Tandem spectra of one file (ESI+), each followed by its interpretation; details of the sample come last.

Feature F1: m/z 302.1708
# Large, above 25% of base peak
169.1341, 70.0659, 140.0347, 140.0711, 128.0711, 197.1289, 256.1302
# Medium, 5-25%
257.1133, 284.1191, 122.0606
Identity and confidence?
[M+H]+ of C13H23N3O5; a weak lead is Pro-Val-Ser, CC(C)C(NC(=O)C1CCCN1)C(=O)NC(CO)C(=O)O or something close to it. (p = 0.52). Eluted at 3.0 min.
Peak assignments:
  70.0659: C4H8N+
  122.0606: C7H8NO+
  128.0711: C6H10NO2+
  140.0347: C6H6NO3+
  140.0711: C7H10NO2+
  169.1341: C9H17N2O+
  197.1289: C10H17N2O2+
  256.1302: C11H18N3O4+
Structure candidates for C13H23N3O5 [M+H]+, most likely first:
  Pro-Val-Ser, CC(C)C(NC(=O)C1CCCN1)C(=O)NC(CO)C(=O)O (0.37)
  other (0.63)

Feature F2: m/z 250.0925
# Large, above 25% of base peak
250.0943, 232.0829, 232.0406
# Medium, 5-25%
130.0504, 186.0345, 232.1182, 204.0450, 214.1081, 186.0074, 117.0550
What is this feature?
Tentative composition C9H16NO7+. This ion alone may not settle the call. Eluted at 3.0 min.

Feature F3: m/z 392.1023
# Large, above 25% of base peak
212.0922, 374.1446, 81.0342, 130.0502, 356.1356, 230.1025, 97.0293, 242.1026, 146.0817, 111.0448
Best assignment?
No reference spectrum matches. Formula: undetermined. Low-mass fragments fit 146.0817 C6H12NO3+, 130.0502 C5H8NO3+, 111.0448 C6H7O2+, 97.0293 C5H5O2+, 81.0342 C5H5O+. Eluted at 3.0 min.

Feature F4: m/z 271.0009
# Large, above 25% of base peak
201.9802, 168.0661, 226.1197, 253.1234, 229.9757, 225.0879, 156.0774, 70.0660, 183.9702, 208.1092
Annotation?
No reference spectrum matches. Formula: undetermined. Low-mass fragments fit 70.0660 C4H8N+. Commonly read as 70.0660 (proline immonium), though other structures fit. Eluted at 3.0 min.

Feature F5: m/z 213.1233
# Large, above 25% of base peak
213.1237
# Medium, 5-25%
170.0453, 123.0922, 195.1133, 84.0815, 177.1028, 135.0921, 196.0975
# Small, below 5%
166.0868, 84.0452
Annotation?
Composition C10H17N2O3+; not identified further. (p = 0.98). Eluted at 3.0 min.
Peak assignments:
  84.0452: C4H6NO+
  84.0815: C5H10N+
  123.0922: C7H11N2+
  135.0921: C8H11N2+
  166.0868: C9H12NO2+
  177.1028: C10H13N2O+
  195.1133: C10H15N2O2+
  196.0975: C10H14NO3+
  213.1237: C10H17N2O3+ precursor

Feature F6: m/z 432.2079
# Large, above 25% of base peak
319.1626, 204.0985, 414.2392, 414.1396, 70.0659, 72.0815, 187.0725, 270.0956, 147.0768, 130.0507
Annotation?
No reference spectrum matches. Formula: undetermined. Low-mass fragments fit 147.0768 C5H11N2O3+, 130.0507 C5H8NO3+, 72.0815 C4H10N+, 70.0659 C4H8N+. Commonly read as 70.0659 (proline immonium), though other structures fit. Eluted at 3.0 min.

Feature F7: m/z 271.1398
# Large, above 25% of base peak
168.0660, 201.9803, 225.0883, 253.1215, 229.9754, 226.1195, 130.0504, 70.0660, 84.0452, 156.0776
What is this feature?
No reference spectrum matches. Formula: undetermined. Losses from the precursor: CH3NO to 226.1195. Low-mass fragments fit 168.0660 C8H10NO3+, 156.0776 C6H10N3O2+, 130.0504 C5H8NO3+, 84.0452 C4H6NO+, 70.0660 C4H8N+. Commonly read as 84.0452 (glutamate or glutamine fragment), 70.0660 (proline immonium), though other structures fit. Eluted at 3.0 min.

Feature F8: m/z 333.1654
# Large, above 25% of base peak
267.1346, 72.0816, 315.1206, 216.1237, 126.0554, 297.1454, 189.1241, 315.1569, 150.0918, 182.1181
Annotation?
Tentative composition C14H25N2O7+. (p = 0.83). Eluted at 3.0 min.
Peak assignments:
  72.0816: C4H10N+
  126.0554: C6H8NO2+
  150.0918: C9H12NO+
  182.1181: C10H16NO2+
  189.1241: C8H17N2O3+
  216.1237: C10H18NO4+
  267.1346: C13H19N2O4+
  297.1454: C14H21N2O5+
  315.1569: C14H23N2O6+

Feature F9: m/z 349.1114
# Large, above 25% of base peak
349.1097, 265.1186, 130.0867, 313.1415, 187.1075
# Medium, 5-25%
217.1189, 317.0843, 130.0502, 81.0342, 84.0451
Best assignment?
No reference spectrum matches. Formula: undetermined. Low-mass fragments fit 130.0867 C6H12NO2+, 130.0502 C5H8NO3+, 84.0451 C4H6NO+, 81.0342 C5H5O+. Commonly read as 84.0451 (glutamate or glutamine fragment), though other structures fit. Eluted at 3.0 min.

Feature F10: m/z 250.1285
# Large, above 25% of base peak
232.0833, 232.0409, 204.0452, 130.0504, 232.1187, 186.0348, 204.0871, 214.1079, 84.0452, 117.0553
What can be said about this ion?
Likely formula C10H19NO6 ([M+H]+, ion C10H20NO6+). (p = 0.91). Eluted at 3.0 min.
Peak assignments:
  84.0452: C4H6NO+
  117.0553: C5H9O3+
  130.0504: C5H8NO3+
  204.0871: C8H14NO5+
  214.1079: C10H16NO4+
  232.1187: C10H18NO5+
Structure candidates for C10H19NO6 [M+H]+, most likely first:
  Conagenin, CC(O)C(C)C(O)C(=O)NC(C)(CO)C(=O)O (0.12)
  other (0.88)

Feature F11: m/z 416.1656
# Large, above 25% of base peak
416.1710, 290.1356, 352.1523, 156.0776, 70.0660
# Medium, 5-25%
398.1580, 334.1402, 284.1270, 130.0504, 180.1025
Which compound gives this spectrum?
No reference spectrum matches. Tentative formulas, best first: C17H26N3O9+ (96% of fragment height). If right, neutral C17H25N3O9, [M+H]+. Under C17H26N3O9+: fragment formulas: 398.1580 C17H24N3O8+, 352.1523 C16H22N3O6+, 334.1402 C16H20N3O5+, 290.1356 C11H20N3O6+, 180.1025 C10H14NO2+, 156.0776 C6H10N3O2+, 130.0504 C5H8NO3+, 70.0660 C4H8N+. Losses from the precursor: H2O to 398.1580, CH2O2 + H2O to 352.1523. Eluted at 3.0 min.

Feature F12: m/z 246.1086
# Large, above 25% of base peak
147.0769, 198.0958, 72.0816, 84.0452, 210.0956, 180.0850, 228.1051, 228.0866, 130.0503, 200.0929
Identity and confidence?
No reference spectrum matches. Formula: undetermined. Low-mass fragments fit 147.0769 C5H11N2O3+, 130.0503 C5H8NO3+, 84.0452 C4H6NO+, 72.0816 C4H10N+. Commonly read as 84.0452 (glutamate or glutamine fragment), though other structures fit. Eluted at 3.0 min.

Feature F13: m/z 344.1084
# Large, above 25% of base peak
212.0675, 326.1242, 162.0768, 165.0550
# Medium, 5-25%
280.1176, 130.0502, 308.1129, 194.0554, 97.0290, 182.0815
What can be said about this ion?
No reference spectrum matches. Formula: undetermined. Losses from the precursor: C5H8O4 to 212.0675. Low-mass fragments fit 162.0768 C6H12NO4+, 130.0502 C5H8NO3+, 97.0290 C5H5O2+. Eluted at 3.0 min.

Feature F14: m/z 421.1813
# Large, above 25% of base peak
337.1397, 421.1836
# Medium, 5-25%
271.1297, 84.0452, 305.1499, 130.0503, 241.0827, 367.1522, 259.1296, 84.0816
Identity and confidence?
Likely formula C17H28N2O10 ([M+H]+, ion C17H29N2O10+). (p = 0.83). Eluted at 3.0 min.
Peak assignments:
  84.0452: C4H6NO+
  84.0816: C5H10N+
  130.0503: C5H8NO3+
  241.0827: C10H13N2O5+
  259.1296: C11H19N2O5+
  271.1297: C12H19N2O5+
  305.1499: C16H21N2O4+
  337.1397: C16H21N2O6+
  367.1522: C17H23N2O7+
  421.1836: C17H29N2O10+ precursor

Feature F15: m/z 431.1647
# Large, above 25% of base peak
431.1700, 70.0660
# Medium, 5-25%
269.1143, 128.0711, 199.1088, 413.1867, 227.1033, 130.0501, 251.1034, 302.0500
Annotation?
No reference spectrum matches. Formula: undetermined. Losses from the precursor: C6H10O5 to 269.1143, C6H12O6 to 251.1034. Low-mass fragments fit 130.0501 C5H8NO3+, 128.0711 C6H10NO2+, 70.0660 C4H8N+. Commonly read as 70.0660 (proline immonium), though other structures fit. Eluted at 3.0 min.

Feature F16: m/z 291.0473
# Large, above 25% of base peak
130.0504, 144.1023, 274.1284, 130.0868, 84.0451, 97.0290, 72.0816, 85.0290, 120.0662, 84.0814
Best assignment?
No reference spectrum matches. Formula: undetermined. Low-mass fragments fit 130.0504 C5H8NO3+, 97.0290 C5H5O2+, 85.0290 C4H5O2+, 84.0814 C5H10N+, 84.0451 C4H6NO+, 72.0816 C4H10N+. Commonly read as 84.0814 (lysine or pipecolate immonium), 84.0451 (glutamate or glutamine fragment), though other structures fit. Eluted at 3.0 min.

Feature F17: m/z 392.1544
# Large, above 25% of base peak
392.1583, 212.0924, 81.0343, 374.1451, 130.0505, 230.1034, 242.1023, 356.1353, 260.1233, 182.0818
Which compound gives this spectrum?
Tentative composition C16H26NO10+. This ion alone may not settle the call. (p = 0.86). Eluted at 3.0 min.
Peak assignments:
  81.0343: C5H5O+
  130.0505: C5H8NO3+
  182.0818: C9H12NO3+
  212.0924: C10H14NO4+
  230.1034: C10H16NO5+
  356.1353: C16H22NO8+
  374.1451: C16H24NO9+
  392.1583: C16H26NO10+ precursor

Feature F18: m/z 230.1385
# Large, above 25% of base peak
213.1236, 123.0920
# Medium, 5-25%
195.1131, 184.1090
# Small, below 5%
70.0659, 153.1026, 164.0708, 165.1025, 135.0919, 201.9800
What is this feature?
Composition C11H20NO4+; not identified further. This scan alone may not settle the call. Much of the strong signal is not assigned to this ion. Eluted at 3.0 min.

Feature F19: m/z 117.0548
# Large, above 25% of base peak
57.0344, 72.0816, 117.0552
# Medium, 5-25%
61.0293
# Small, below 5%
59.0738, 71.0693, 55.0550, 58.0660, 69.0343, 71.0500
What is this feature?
Likely formula C5H8O3 ([M+H]+, ion C5H9O3+). (p = 0.75). Eluted at 3.0 min.
Peak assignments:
  57.0344: C3H5O+
  61.0293: C2H5O2+
  117.0552: C5H9O3+ precursor

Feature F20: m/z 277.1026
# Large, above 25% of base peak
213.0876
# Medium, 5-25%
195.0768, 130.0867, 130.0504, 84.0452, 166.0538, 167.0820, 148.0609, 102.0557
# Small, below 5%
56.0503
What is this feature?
[M+H]+ of C10H16N2O7; a weak lead is .gamma.-Glutamyl-L-glutamic Acid, NC(CCC(=O)NC(CCC(=O)O)C(=O)O)C(=O)O or something close to it. Likely class: Carboxylic acids and derivatives. (p = 0.55). Eluted at 3.0 min.
Peak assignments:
  84.0452: C4H6NO+
  102.0557: C4H8NO2+
  130.0504: C5H8NO3+
  130.0867: C6H12NO2+
  148.0609: C5H10NO4+
  167.0820: C8H11N2O2+
  195.0768: C9H11N2O3+
  213.0876: C9H13N2O4+

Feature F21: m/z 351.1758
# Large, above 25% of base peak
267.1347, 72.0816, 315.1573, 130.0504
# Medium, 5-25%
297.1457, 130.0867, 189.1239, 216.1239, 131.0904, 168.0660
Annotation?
Likely formula C14H26N2O8 ([M+H]+, ion C14H27N2O8+). (p = 0.85). Eluted at 3.0 min.
Peak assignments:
  72.0816: C4H10N+
  130.0504: C5H8NO3+
  130.0867: C6H12NO2+
  168.0660: C8H10NO3+
  189.1239: C8H17N2O3+
  216.1239: C10H18NO4+
  267.1347: C13H19N2O4+
  297.1457: C14H21N2O5+
  315.1573: C14H23N2O6+

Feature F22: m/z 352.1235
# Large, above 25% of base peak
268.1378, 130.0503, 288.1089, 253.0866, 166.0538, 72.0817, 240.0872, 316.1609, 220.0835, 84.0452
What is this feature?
Likely formula C13H21NO10 ([M+H]+, ion C13H22NO10+). (p = 0.72). Eluted at 3.0 min.
Peak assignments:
  72.0817: C4H10N+
  84.0452: C4H6NO+
  130.0503: C5H8NO3+
  220.0835: C8H14NO6+
  240.0872: C11H14NO5+
  288.1089: C12H18NO7+

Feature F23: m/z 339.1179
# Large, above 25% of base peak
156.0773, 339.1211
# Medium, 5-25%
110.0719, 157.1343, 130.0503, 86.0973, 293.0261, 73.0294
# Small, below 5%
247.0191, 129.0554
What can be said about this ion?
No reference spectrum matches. Formula: undetermined. Low-mass fragments fit 157.1343 C8H17N2O+, 156.0773 C6H10N3O2+, 130.0503 C5H8NO3+, 110.0719 C5H8N3+, 86.0973 C5H12N+, 73.0294 C3H5O2+. Commonly read as 110.0719 (histidine immonium), though other structures fit. Eluted at 3.0 min.

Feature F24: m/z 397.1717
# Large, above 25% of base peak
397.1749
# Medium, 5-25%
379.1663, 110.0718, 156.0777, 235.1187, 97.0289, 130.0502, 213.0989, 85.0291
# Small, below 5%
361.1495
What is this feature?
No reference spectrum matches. Formula: undetermined. Low-mass fragments fit 156.0777 C6H10N3O2+, 130.0502 C5H8NO3+, 110.0718 C5H8N3+, 97.0289 C5H5O2+, 85.0291 C4H5O2+. Commonly read as 110.0718 (histidine immonium), though other structures fit. Eluted at 3.0 min.

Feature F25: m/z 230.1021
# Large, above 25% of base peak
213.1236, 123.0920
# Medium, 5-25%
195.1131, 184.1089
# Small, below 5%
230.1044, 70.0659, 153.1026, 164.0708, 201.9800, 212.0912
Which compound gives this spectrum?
Tentative composition C10H16NO5+. This scan alone may not settle the call. Much of the strong signal is not assigned to this ion. Eluted at 3.0 min.

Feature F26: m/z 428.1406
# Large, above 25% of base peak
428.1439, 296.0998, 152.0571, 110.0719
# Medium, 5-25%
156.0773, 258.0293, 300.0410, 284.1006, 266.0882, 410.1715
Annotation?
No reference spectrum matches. Formula: undetermined. Losses from the precursor: C5H8O4 to 296.0998, C6H10O5 to 266.0882. Low-mass fragments fit 156.0773 C6H10N3O2+, 110.0719 C5H8N3+. Commonly read as 110.0719 (histidine immonium), though other structures fit. Eluted at 3.0 min.

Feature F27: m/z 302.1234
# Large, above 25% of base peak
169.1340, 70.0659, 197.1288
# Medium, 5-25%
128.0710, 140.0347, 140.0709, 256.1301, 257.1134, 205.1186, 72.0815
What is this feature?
Composition C13H20NO7+; not identified further. This scan alone may not settle the call. Eluted at 3.0 min.

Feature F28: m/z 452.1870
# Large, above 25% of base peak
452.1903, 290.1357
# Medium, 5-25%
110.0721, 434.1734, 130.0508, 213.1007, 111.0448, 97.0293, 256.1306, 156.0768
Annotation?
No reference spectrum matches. Tentative formulas, best first: C17H30N3O11+ (83% of fragment height). If right, neutral C17H29N3O11, [M+H]+. Under C17H30N3O11+: fragment formulas: 290.1357 C11H20N3O6+, 256.1306 C11H18N3O4+, 156.0768 C6H10N3O2+, 130.0508 C5H8NO3+, 111.0448 C6H7O2+, 110.0721 C5H8N3+, 97.0293 C5H5O2+. Losses from the precursor: C6H10O5 to 290.1357. Eluted at 3.0 min.

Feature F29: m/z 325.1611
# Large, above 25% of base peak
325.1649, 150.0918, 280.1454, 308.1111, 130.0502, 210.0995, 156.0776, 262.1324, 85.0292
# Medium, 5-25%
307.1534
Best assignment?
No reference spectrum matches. Formula: undetermined. Low-mass fragments fit 156.0776 C6H10N3O2+, 130.0502 C5H8NO3+, 85.0292 C4H5O2+. Eluted at 3.0 min.

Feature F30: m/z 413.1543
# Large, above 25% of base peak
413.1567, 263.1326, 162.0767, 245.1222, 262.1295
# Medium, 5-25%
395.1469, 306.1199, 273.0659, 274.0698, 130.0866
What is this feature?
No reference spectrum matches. Formula: undetermined. Low-mass fragments fit 130.0866 C6H12NO2+. Eluted at 3.0 min.

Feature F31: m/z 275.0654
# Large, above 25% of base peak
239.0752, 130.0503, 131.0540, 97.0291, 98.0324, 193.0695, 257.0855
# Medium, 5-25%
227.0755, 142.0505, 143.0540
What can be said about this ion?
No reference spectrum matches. Formula: undetermined. Low-mass fragments fit 142.0505 C6H8NO3+, 130.0503 C5H8NO3+, 97.0291 C5H5O2+. Eluted at 3.0 min.

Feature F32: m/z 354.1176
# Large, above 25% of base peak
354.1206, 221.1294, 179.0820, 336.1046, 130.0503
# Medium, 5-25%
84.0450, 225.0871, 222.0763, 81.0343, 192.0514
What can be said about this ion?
Probably not a sample metabolite as such: calcium adduct ion, CaC11H23N4O5Na+. (p = 0.52). Eluted at 3.0 min.

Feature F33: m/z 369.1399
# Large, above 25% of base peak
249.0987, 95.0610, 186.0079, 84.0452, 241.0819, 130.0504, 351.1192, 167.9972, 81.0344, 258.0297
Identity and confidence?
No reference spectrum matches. Formula: undetermined. Low-mass fragments fit 130.0504 C5H8NO3+, 95.0610 C5H7N2+, 84.0452 C4H6NO+, 81.0344 C5H5O+. Commonly read as 84.0452 (glutamate or glutamine fragment), though other structures fit. Eluted at 3.0 min.

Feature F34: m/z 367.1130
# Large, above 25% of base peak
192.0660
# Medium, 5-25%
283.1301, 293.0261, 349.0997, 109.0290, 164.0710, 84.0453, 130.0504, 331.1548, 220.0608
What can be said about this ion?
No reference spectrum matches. Tentative formulas, best first: C16H19N2O8+ (72% of fragment height). If right, neutral C16H18N2O8, [M+H]+. Under C16H19N2O8+: fragments: 283.1301 C13H19N2O5+, 220.0608 C11H10NO4+, 192.0660 C10H10NO3+, 164.0710 C9H10NO2+, 130.0504 C5H8NO3+, 109.0290 C6H5O2+, 84.0453 C4H6NO+. Eluted at 3.0 min.

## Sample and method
Source given for the study: cereal vinegar sediment (food)
Instrument: Q Exactive HF-X
Extract: 80% methanol
Material: cereal vinegar sediment
Method: positive mode, HSS T3, Q Exactive HF-X
Dataset: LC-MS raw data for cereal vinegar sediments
